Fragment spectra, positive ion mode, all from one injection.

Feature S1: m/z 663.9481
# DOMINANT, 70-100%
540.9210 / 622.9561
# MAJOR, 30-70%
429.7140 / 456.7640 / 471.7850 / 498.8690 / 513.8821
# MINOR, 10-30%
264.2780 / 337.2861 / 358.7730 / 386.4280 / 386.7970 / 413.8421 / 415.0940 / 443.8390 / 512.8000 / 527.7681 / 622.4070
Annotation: Reads as inorganic or metal-containing ion. Confidence 0.65. Observed at 30.8 min.

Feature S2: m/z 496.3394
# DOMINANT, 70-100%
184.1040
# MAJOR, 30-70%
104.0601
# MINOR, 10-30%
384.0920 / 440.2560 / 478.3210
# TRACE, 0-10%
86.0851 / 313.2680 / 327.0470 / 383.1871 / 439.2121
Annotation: The ion is C24H51NO7P+. This scan alone may not settle the call. Some main peaks are unassigned, so the spectrum may be mixed. Observed at 30.8 min.

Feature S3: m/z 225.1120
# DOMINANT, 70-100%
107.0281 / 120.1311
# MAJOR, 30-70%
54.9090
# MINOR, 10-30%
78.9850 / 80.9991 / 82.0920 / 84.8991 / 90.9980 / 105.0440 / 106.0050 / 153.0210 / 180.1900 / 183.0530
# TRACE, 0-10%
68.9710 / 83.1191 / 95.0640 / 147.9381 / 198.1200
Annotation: The ion is C12H17O4+. This scan alone may not settle the call. Some main peaks are unassigned, so the spectrum may be mixed. Observed at 30.8 min.

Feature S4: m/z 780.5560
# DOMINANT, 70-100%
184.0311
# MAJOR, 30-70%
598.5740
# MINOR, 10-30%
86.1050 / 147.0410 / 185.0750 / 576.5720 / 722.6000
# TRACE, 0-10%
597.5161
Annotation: Ion formula probably C44H79NO8P+. This scan alone may not settle the call. Observed at 30.8 min.

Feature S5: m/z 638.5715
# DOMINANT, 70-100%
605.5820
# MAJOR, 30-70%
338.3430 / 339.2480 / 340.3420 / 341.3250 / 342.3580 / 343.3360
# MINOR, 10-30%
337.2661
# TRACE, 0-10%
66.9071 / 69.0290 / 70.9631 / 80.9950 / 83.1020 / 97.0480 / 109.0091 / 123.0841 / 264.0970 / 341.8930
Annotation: Ion formula probably C39H76NO5+. Some main peaks are unassigned, so the spectrum may be mixed. Observed at 30.8 min.

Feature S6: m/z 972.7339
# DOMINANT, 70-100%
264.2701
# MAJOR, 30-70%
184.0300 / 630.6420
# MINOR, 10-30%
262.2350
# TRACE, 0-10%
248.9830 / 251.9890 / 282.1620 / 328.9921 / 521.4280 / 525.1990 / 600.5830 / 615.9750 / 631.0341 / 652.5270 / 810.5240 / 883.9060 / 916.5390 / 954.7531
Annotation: Ion formula probably C54H102NO13+. Observed at 30.8 min.

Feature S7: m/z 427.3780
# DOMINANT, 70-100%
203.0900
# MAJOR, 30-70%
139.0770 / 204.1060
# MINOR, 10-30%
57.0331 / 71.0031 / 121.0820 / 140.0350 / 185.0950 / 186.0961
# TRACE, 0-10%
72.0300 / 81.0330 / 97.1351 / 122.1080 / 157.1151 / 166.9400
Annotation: The ion is C26H51O4+. This scan alone may not settle the call. Some main peaks are unassigned, so the spectrum may be mixed. Observed at 30.8 min.

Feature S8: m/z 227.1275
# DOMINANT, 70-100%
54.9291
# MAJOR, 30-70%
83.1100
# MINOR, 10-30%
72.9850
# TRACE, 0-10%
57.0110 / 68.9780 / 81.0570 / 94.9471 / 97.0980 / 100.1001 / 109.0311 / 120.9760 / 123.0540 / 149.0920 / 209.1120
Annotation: Ion formula probably C12H19O4+. This scan alone may not settle the call. Some main peaks are unassigned, so the spectrum may be mixed. Observed at 30.8 min.

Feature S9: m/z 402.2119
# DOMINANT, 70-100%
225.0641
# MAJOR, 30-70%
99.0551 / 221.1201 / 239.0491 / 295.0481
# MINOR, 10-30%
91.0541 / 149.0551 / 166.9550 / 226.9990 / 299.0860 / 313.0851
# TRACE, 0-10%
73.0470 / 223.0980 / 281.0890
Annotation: Reads as siloxane background ion. This scan alone may not settle the call. Confidence 0.93. Observed at 30.8 min.

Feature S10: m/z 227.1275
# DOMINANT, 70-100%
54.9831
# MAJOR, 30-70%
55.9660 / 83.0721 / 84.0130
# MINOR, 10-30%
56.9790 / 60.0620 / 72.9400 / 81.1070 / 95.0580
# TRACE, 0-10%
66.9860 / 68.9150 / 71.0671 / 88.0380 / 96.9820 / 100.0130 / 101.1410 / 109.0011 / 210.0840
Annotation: The ion is C12H19O4+. This scan alone may not settle the call. Some main peaks are unassigned, so the spectrum may be mixed. Observed at 30.8 min.

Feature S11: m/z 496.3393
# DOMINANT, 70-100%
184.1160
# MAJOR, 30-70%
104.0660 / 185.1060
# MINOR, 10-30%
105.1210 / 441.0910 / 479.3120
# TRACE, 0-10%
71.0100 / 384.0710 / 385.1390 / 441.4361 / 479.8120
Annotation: Ion formula probably C24H51NO7P+. This scan alone may not settle the call. Some main peaks are unassigned, so the spectrum may be mixed. Observed at 30.8 min.

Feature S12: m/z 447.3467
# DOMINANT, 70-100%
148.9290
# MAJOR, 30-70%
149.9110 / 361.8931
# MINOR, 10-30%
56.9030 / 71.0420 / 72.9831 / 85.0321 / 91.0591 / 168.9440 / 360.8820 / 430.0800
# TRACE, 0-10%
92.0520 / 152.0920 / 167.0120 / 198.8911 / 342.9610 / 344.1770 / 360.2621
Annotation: Ion formula probably C28H47O4+. Some main peaks are unassigned, so the spectrum may be mixed. Observed at 30.7 min.

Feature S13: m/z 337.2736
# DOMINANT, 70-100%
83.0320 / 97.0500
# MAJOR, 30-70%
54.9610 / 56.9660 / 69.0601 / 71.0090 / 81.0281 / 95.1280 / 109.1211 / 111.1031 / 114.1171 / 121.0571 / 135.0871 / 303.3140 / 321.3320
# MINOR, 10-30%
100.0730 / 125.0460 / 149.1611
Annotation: Unassigned. Observed at 30.8 min.

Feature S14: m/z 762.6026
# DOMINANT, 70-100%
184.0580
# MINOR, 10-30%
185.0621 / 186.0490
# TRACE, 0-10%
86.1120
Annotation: Ion formula probably C42H85NO8P+. This scan alone may not settle the call. Observed at 30.7 min.

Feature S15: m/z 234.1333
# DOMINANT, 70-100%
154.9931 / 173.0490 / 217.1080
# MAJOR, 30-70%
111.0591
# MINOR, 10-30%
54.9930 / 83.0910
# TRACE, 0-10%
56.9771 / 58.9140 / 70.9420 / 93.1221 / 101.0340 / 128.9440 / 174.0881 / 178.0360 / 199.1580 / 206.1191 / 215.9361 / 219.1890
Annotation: Ion formula probably C10H20NO5+. This scan alone may not settle the call. Some main peaks are unassigned, so the spectrum may be mixed. Observed at 30.8 min.

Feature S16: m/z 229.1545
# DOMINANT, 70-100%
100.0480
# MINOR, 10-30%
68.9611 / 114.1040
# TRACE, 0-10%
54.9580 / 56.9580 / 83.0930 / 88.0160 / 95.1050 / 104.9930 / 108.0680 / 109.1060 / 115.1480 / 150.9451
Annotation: Ion formula probably C11H21N2O3+. This scan alone may not settle the call. Some main peaks are unassigned, so the spectrum may be mixed. Observed at 30.8 min.

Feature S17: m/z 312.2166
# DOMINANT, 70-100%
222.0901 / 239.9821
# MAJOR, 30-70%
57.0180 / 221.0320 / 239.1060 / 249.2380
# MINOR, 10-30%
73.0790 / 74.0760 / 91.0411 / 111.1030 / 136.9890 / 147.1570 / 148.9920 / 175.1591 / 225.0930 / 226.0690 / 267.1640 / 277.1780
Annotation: Ion formula probably C17H30NO4+. This scan alone may not settle the call. Some main peaks are unassigned, so the spectrum may be mixed. Observed at 30.8 min.

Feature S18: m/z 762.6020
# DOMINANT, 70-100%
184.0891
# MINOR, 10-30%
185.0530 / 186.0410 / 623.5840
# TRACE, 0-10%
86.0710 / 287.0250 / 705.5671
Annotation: Ion formula probably C42H85NO8P+. This scan alone may not settle the call. Confidence 0.75. Observed at 30.7 min.

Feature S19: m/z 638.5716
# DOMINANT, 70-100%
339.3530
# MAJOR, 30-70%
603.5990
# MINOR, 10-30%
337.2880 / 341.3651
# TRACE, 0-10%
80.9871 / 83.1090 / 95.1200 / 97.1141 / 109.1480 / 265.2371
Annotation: Ion formula probably C39H76NO5+. This scan alone may not settle the call. Some main peaks are unassigned, so the spectrum may be mixed. Observed at 30.8 min.

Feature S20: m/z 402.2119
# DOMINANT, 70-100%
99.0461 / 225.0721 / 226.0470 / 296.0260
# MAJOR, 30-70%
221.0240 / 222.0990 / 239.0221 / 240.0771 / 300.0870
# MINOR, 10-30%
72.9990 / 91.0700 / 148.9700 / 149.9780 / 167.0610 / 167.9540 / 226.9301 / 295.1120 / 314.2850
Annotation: Reads as siloxane background ion. This scan alone may not settle the call. Confidence 0.93. Observed at 30.8 min.

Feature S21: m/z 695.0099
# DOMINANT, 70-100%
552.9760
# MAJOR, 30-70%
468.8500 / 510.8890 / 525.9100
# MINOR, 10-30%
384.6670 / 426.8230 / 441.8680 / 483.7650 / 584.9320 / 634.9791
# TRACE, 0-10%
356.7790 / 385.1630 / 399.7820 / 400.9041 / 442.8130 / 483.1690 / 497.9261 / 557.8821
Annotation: Reads as inorganic or metal-containing ion. Confidence 0.65. Observed at 30.8 min.

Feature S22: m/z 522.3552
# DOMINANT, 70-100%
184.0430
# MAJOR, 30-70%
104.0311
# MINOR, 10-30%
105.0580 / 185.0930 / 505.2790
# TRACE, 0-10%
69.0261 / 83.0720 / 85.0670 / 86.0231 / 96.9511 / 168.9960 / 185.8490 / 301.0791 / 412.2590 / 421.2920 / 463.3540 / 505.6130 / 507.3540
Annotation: Ion formula probably C26H53NO7P+. Confidence 0.57. Observed at 30.8 min.
Fragment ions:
- m/z 86.0231 C3H4NO2+
- m/z 185.0930 C6H18O4P+
- m/z 463.3540 C25H52O5P+

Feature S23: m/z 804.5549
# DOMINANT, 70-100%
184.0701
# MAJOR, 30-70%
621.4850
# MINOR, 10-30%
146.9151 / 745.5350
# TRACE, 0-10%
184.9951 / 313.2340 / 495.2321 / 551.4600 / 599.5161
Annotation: The ion is C46H79NO8P+. Observed at 30.8 min.

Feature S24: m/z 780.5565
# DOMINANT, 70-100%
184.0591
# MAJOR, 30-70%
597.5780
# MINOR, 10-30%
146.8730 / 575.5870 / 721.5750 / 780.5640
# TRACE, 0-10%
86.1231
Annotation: Ion C44H79NO8P+, likely [M+H]+ of C44H78NO8P; structure open. This scan alone may not settle the call. Confidence 0.79. Observed at 30.7 min.
Fragment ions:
- m/z 184.0591 C8H10NO4+

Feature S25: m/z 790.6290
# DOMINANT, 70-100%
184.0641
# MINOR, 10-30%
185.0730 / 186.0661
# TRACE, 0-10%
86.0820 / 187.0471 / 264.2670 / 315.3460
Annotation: Ion formula probably C44H89NO8P+. This scan alone may not settle the call. Confidence 0.72. Observed at 30.8 min.

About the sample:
Source: Homo sapiens
Instrument: Orbitrap Eclipse
Preparation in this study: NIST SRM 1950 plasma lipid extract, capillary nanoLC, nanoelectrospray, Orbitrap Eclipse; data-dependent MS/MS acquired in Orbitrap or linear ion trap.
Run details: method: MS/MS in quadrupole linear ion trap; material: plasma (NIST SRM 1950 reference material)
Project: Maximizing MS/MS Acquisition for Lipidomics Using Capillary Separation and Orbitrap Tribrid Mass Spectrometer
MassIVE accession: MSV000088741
